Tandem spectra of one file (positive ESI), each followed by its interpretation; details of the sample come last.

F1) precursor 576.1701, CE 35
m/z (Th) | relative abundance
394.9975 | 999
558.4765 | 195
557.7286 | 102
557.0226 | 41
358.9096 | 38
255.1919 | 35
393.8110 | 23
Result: Unknown. Elutes at 3480 s.

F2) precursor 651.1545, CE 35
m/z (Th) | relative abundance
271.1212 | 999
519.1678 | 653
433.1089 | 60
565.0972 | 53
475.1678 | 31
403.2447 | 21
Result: Candidate ion formulas, none certain: C21H37N2O17P2+, score 0.16. Elutes at 3626 s.

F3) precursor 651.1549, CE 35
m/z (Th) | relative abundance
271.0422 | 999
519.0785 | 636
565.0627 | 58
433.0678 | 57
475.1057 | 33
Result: The ion is C29H31O17+. A better scan would help confirm this. Elutes at 3451 s.

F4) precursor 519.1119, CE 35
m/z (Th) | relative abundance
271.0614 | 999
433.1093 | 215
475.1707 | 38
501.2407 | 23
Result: Best ion formula, uncertain: C24H23O13+. A better scan would help confirm this. The spectrum may be mixed. Elutes at 3525 s.

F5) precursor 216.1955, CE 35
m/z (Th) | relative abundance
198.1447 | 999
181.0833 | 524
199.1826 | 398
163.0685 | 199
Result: Best ion formula, uncertain: C12H26NO2+. Some main peaks are unassigned, so the spectrum may be mixed. Elutes at 3603 s.

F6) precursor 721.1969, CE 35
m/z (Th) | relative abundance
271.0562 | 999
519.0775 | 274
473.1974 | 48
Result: Best ion formula, uncertain: C33H37O18+. Elutes at 3438 s.

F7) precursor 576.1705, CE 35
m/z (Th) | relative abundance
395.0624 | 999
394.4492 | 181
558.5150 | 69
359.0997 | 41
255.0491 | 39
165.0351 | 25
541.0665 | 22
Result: Candidate ion formulas, none certain: C27H30NO13+, score 0.76. The first would be C27H26O13 as [M+NH4]+. Elutes at 3410 s.

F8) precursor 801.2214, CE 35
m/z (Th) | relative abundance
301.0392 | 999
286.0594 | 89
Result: Best ion formula, uncertain: C38H41O19+. A better scan would help confirm this. Elutes at 3550 s.
Assigned peaks: 301.0392 C8H13O12+

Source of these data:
Listed for the study as a whole: Petroselinum crispum, blank sample
Acquired on: LTQ-FT (Thermo Fisher Scientific)
Run details: organism: Petroselinum crispum; treatment: greenhouse grown; cultivar: Paramount; tissue: shoot
Title: LC-MS analysis of parsley
Accession: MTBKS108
